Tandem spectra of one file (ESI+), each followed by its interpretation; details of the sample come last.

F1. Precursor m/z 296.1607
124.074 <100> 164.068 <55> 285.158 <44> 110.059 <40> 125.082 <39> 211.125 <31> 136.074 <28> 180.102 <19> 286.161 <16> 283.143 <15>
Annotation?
No confident formula. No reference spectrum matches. It comes off at 264 s.

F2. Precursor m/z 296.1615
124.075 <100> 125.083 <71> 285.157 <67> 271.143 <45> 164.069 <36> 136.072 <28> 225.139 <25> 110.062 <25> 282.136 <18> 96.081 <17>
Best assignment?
Low-mass fragments fit 96.081 C6H10N+. No confident formula. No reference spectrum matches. It comes off at 265 s.

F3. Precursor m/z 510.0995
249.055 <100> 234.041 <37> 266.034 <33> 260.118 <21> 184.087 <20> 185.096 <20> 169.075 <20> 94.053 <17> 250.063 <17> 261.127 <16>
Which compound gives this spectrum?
No confident formula. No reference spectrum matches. It comes off at 265 s.

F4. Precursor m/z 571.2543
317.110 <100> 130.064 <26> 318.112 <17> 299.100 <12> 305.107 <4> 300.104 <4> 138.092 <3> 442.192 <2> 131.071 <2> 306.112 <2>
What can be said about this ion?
Ion C32H35N4O6+, likely [M+H]+ of C32H34N4O6; structure open. It comes off at 266 s.
Peaks: 317.110: C16H17N2O5+; 305.107: C22H13N2+; 130.064: C9H8N+

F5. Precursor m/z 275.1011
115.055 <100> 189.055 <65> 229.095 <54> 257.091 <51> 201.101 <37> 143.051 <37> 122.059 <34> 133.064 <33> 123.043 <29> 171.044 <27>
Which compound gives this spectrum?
Ion C14H15N2O4+, likely [M+H]+ of C14H14N2O4; structure open. It comes off at 277 s.
Peaks: 257.091: C14H13N2O3+; 229.095: C13H13N2O2+; 201.101: C12H13N2O+; 189.055: C11H9O3+; 171.044: C11H7O2+; 133.064: C9H9O+; 123.043: C7H7O2+; 122.059: C7H8NO+

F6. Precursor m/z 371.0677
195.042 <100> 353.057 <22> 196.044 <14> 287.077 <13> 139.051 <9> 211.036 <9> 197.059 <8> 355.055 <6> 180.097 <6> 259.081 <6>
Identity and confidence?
Mass differences fit H2O to 353.057. Ranked ion formulas (unconfirmed): C15H13F2N2O7+ (score 0.55, explains 81%). Top candidate: [M+H]+ of C15H12F2N2O7. Under C15H13F2N2O7+: peaks explained: 353.057 C15H11F2N2O6+, 195.042 C5H8FN2O5+. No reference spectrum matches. It comes off at 277 s.

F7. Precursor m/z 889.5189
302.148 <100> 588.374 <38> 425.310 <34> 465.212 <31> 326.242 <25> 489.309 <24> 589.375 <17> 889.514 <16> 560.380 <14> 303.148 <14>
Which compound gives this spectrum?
[M+H]+ of C47H68N8O9; a weak lead is CC(C)CC(N)C(=O)NC(CC(C)C)C(=O)NC(C(=O)NC(C(=O)NC(Cc1ccc(O)cc1)C(=O)N1CCCC1C(=O)NC(Cc1c[nH]c2ccccc12)C(=O)O)C(C)C)C(C)C or something close to it. Likely class: Polypeptides. It comes off at 278 s.
Ranked candidates for C47H68N8O9 [M+H]+: 66% CC(C)CC(N)C(=O)NC(CC(C)C)C(=O)NC(C(=O)NC(C(=O)NC(Cc1ccc(O)cc1)C(=O)N1CCCC1C(=O)NC(Cc1c[nH]c2ccccc12)C(=O)O)C(C)C)C(C)C; 34% none of these
Peaks: 889.514: C47H69N8O9+ precursor; 326.242: C17H32N3O3+; 302.148: C16H20N3O3+

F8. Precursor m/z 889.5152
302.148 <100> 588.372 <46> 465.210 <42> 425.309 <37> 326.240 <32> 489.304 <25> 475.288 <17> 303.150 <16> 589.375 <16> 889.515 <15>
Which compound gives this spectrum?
[M+H]+ of C47H68N8O9; a weak lead is CC(C)CC(N)C(=O)NC(CC(C)C)C(=O)NC(C(=O)NC(C(=O)NC(Cc1ccc(O)cc1)C(=O)N1CCCC1C(=O)NC(Cc1c[nH]c2ccccc12)C(=O)O)C(C)C)C(C)C or something close to it. Likely class: Polypeptides. It comes off at 279 s.
Ranked candidates for C47H68N8O9 [M+H]+: 67% CC(C)CC(N)C(=O)NC(CC(C)C)C(=O)NC(C(=O)NC(C(=O)NC(Cc1ccc(O)cc1)C(=O)N1CCCC1C(=O)NC(Cc1c[nH]c2ccccc12)C(=O)O)C(C)C)C(C)C; 33% none of these
Peaks: 889.515: C47H69N8O9+ precursor; 326.240: C12H32N5O5+

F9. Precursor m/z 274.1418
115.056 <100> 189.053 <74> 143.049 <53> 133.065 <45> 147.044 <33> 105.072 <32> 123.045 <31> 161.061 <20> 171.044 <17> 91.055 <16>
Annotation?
Composition C16H20NO3+; not identified further. It comes off at 279 s.
Peaks: 189.053: C11H9O3+; 171.044: C11H7O2+; 147.044: C9H7O2+; 143.049: C10H7O+; 133.065: C9H9O+; 123.045: C7H7O2+; 91.055: C7H7+

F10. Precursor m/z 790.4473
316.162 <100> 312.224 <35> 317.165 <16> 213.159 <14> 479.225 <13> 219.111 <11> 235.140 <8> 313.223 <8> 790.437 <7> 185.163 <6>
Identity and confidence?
Ion C42H60N7O8+, likely [M+H]+ of C42H59N7O8; structure open. Likely class: Polypeptides. It comes off at 283 s.
Peaks: 316.162: C12H22N5O5+; 313.223: C15H29N4O3+; 312.224: C11H30N5O5+; 235.140: C8H19N4O4+; 219.111: C12H15N2O2+; 213.159: C11H21N2O2+

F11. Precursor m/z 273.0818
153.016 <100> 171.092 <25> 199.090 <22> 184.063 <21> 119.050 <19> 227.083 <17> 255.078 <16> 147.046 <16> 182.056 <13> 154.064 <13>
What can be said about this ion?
No confident formula. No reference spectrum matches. It comes off at 289 s.

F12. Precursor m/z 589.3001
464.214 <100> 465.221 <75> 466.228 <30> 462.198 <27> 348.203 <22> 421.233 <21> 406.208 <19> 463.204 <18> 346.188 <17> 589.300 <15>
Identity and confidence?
Ion C33H41N4O6+, likely [M+H]+ of C33H40N4O6; structure open. Likely class: Tetrapyrroles and derivatives. It comes off at 293 s.
Ranked candidates for C33H40N4O6 [M+H]+: 13% CC=C1C(=CC2=NC(=Cc3[nH]c(CC4NC(=O)C(CC)=C4C)c(C)c3CCC(=O)O)C(CCC(=O)O)=C2C)NC(=O)C1C (in silico); 87% none of these
Peaks: 589.300: C33H41N4O6+ precursor; 464.214: C26H30N3O5+; 463.204: C30H27N2O3+; 462.198: C26H28N3O5+; 406.208: C21H30N2O6+•

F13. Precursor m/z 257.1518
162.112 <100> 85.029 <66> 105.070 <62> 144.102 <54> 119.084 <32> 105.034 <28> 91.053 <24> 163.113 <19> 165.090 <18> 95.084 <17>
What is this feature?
Low-mass fragments fit 105.070 C8H9+, 85.029 C4H5O2+. No confident formula. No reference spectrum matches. It comes off at 297 s.

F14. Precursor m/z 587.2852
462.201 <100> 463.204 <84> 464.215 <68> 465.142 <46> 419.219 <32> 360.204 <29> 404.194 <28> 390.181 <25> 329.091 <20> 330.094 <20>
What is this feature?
Tentative composition C33H39N4O6+. Likely class: Tetrapyrroles and derivatives. It comes off at 300 s.
Ranked candidates for C33H38N4O6 [M+H]+: 10% C=CC1=C(C)C(=O)NC1=CC1=NC(=Cc2[nH]c(CC3NC(=O)C(CC)=C3C)c(C)c2CCC(=O)O)C(CCC(=O)O)=C1C (in silico); 90% none of these
Peaks: 464.215: C26H30N3O5+; 463.204: C30H27N2O3+; 462.201: C26H28N3O5+; 404.194: C24H26N3O3+; 390.181: C23H24N3O3+; 360.204: C23H26N3O+; 329.091: C20H13N2O3+

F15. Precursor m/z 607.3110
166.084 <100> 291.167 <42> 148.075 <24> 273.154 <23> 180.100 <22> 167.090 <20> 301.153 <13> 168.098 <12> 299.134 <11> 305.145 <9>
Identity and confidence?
Tentative composition C33H43N4O7+. It comes off at 303 s.
Peaks: 305.145: C11H21N4O6+; 301.153: C17H21N2O3+; 299.134: C12H19N4O5+; 273.154: C11H21N4O4+; 180.100: C10H14NO2+; 168.098: C4H14N3O4+; 148.075: C9H10NO+

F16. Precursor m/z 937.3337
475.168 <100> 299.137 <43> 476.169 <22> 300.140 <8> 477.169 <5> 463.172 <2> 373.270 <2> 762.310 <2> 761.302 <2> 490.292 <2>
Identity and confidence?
[M+H]+ of C45H52N4O18; a weak lead is Bilirubin diglucuronide, C=CC1=C(C)C(=Cc2[nH]c(Cc3[nH]c(C=C4NC(=O)C(C)=C4C=C)c(C)c3CCC(=O)OC3OC(C(=O)O)C(O)C(O)C3O)c(CCC(=O)OC3OC(C(=O)O)C(O)C(O)C3O)c2C)NC1=O or something close to it. Likely class: Tetrapyrroles and derivatives. It comes off at 304 s.
Ranked candidates for C45H52N4O18 [M+H]+: 30% Bilirubin diglucuronide, C=CC1=C(C)C(=Cc2[nH]c(Cc3[nH]c(C=C4NC(=O)C(C)=C4C=C)c(C)c3CCC(=O)OC3OC(C(=O)O)C(O)C(O)C3O)c(CCC(=O)OC3OC(C(=O)O)C(O)C(O)C3O)c2C)NC1=O; 4% C=CC1=C(C)C(OC(=O)C2OC(O)C(O)C(O)C2O)=NC1=Cc1[nH]c(Cc2[nH]c(C=C3N=C(OC(=O)C4OC(O)C(O)C(O)C4O)C(C=C)=C3C)c(C)c2CCC(=O)O)c(CCC(=O)O)c1C; 66% none of these
Peaks: 299.137: C17H19N2O3+

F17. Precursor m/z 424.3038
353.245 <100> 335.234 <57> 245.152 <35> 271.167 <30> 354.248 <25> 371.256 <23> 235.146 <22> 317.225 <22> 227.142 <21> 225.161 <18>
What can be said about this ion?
[M+NH4]+ of C24H38O5; best candidate, uncertain: 7-Ketodeoxycholic acid, CC(CCC(=O)O)C1CCC2C3C(=O)CC4CC(O)CCC4(C)C3CC(O)C12C. Likely class: Steroids and steroid derivatives. It comes off at 308 s.
Ranked candidates for C24H38O5 [M+NH4]+: 65% 7-Ketodeoxycholic acid, CC(CCC(=O)O)C1CCC2C3C(=O)CC4CC(O)CCC4(C)C3CC(O)C12C; 35% none of these
Peaks: 371.256: C24H35O3+; 353.245: C24H33O2+; 335.234: C24H31O+; 227.142: C16H19O+

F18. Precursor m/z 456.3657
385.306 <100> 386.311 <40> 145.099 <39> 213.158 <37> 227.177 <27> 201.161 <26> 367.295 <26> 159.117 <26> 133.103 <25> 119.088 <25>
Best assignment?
[M+NH4]+ of C26H46O5; a weak lead is CC(O)C(O)CCC(C)C1CCC2C3C(O)CC4CC(O)CCC4(C)C3CC(O)C12C or something close to it. Some main peaks are unassigned, so the spectrum may be mixed. It comes off at 318 s.

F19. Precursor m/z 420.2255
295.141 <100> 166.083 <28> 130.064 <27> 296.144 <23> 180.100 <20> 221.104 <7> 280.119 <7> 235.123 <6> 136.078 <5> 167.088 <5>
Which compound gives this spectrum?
Tentative composition C25H30N3O3+. It comes off at 322 s.
Peaks: 295.141: C18H19N2O2+; 235.123: C16H15N2+; 130.064: C9H8N+

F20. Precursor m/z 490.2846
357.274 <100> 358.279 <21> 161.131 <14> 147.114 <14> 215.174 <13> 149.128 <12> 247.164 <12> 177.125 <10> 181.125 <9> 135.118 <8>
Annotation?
Composition C24H44NO7S+; not identified further. It comes off at 322 s.

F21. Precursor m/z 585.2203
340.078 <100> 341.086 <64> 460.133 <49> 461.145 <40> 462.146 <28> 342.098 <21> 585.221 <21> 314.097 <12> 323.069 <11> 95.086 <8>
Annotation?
Low-mass fragments fit 95.086 C7H11+. No confident formula. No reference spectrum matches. It comes off at 324 s.

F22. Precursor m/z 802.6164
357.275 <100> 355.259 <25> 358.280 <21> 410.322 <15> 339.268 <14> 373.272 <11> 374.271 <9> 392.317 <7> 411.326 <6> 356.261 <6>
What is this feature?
Tentative composition C48H84NO8+. Another ion of the same compound would help confirm this. It comes off at 339 s.
Peaks: 410.322: C24H44NO4+; 392.317: C24H42NO3+; 374.271: C23H36NO3+; 373.272: C24H37O3+; 357.275: C24H37O2+; 339.268: C24H35O+

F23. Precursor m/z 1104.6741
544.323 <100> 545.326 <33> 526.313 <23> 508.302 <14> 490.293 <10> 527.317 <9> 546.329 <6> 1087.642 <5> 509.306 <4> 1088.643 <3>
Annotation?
Composition C62H94N3O14+; not identified further. Another ion of the same compound would help confirm this. Some main peaks are unassigned, so the spectrum may be mixed. It comes off at 342 s.

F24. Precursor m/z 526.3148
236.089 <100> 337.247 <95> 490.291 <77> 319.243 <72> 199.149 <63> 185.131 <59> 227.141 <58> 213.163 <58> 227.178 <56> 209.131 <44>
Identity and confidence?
Tentative composition C31H44NO6+. It comes off at 343 s.
Peaks: 490.291: C31H40NO4+; 319.243: C24H31+; 227.178: C17H23+; 227.141: C16H19O+; 213.163: C16H21+; 209.131: C16H17+; 199.149: C15H19+; 185.131: C14H17+

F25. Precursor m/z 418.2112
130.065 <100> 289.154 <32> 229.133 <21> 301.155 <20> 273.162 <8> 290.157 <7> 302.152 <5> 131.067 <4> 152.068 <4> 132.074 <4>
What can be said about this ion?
Ion C25H28N3O3+, likely [M+H]+ of C25H27N3O3; structure open. It comes off at 344 s.
Peaks: 302.152: C21H20NO+; 301.155: C17H21N2O3+; 289.154: C16H21N2O3+; 273.162: C21H21+; 229.133: C14H17N2O+; 130.065: C9H8N+

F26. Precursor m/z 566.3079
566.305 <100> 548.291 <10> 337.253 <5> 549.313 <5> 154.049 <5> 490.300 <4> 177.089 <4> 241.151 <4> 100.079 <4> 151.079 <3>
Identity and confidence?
Ion C31H45NNaO7+, likely [M+Na]+ of C31H45NO7; structure open. A better scan would help confirm this. It comes off at 347 s.
Ranked candidates for C31H45NO7 [M+Na]+: 12% CC(CCC(=O)Nc1ccc(O)c(C(=O)O)c1)C1CCC2C3C(O)CC4CC(O)CCC4(C)C3CC(O)C12C (in silico); 88% none of these
Peaks: 566.305: C31H45NNaO7+ precursor; 337.253: C24H33O+; 177.089: C9H14NaO2+; 154.049: C7H8NO3+

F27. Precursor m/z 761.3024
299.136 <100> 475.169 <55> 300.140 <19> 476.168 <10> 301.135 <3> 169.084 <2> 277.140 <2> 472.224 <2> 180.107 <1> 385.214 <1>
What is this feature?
Tentative composition C39H45N4O12+. It comes off at 347 s.
Ranked candidates for C39H44N4O12 [M+H]+: 30% Bilirubin glucuronide, C=CC1=C(C)C(=Cc2[nH]c(Cc3[nH]c(C=C4NC(=O)C(C)=C4C=C)c(C)c3CCC(=O)O)c(CCC(=O)OC3OC(C(=O)O)C(O)C(O)C3O)c2C)NC1=O; 12% mono(glucosyluronic acid)bilirubin, C=CC1=C(C)C(=Cc2[nH]c(Cc3[nH]c(C=C4NC(=O)C(C)=C4C=C)c(C)c3CCC(=O)OC3OC(C(=O)O)C(O)C(O)C3O)c(CCC(=O)O)c2C)NC1=O; 8% C=CC1=C(C)C(=Cc2[nH]c(Cc3[nH]c(C=C4NC(=O)C(C)=C4C=C)c(C)c3CCC(=O)O)c(CCC(=O)OC3C(O)OC(C(=O)O)C(O)C3O)c2C)NC1=O; 50% none of these

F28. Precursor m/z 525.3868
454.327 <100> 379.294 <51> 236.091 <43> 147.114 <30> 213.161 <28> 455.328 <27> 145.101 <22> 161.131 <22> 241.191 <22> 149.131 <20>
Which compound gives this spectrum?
Ion C29H53N2O6+, likely [M+NH4]+ of C29H49NO6; structure open. Likely class: Steroids and steroid derivatives. It comes off at 347 s.
Peaks: 454.327: C26H46O6+•; 379.294: C22H39N2O3+; 241.191: C13H25N2O2+; 236.091: C12H14NO4+; 213.161: C11H21N2O2+; 161.131: C12H17+; 149.131: C11H17+; 145.101: C11H13+

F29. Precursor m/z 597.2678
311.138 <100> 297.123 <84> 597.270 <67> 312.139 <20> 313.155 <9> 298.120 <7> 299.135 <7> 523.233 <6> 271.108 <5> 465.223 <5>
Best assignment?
Ion C34H37N4O6+, likely [M+H]+ of C34H36N4O6; structure open. Likely class: Tetrapyrroles and derivatives. It comes off at 359 s.
Ranked candidates for C34H36N4O6 [M+H]+: 5% C=CC1=C(C)C(C=c2[nH]c(=Cc3[nH]c(C=C4NC(=O)C(C)=C4C=C)c(C)c3CCC(=O)O)c(CCC(=O)OC)c2C)=NC1=O (in silico); 5% C=CC1=C(C)C(C=c2[nH]c(=Cc3[nH]c(C=C4NC(=O)C(C)=C4C=C)c(C)c3CCC(=O)OC)c(CCC(=O)O)c2C)=NC1=O (in silico); 90% none of these
Peaks: 597.270: C34H37N4O6+ precursor; 523.233: C31H31N4O4+; 465.223: C28H33O6+; 313.155: C18H21N2O3+; 311.138: C18H19N2O3+; 299.135: C12H19N4O5+; 297.123: C17H17N2O3+; 271.108: C15H15N2O3+

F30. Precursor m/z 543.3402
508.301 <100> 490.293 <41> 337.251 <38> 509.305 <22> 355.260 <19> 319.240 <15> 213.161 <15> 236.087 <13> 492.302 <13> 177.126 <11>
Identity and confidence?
Tentative composition C31H47N2O6+. A better scan would help confirm this. It comes off at 365 s.
Peaks: 508.301: C31H42NO5+; 490.293: C31H40NO4+; 337.251: C24H33O+; 319.240: C24H31+; 213.161: C16H21+; 177.126: C12H17O+

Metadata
Organisms in the study include: Homo sapiens, Bacteria
Acquired on: Orbitrap Fusion
Preparation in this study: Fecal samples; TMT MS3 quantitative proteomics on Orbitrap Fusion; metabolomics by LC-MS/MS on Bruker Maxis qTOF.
Study design: Fecal samples from patients with ulcerative colitis of varying endoscopic severity were profiled by metabolomics and TMT metaproteomics. The design compares severity groups (UC 1 to 5) based on clinical endoscopic scores.
Data set: UC Severity Multiomics MSV000082094
Accession: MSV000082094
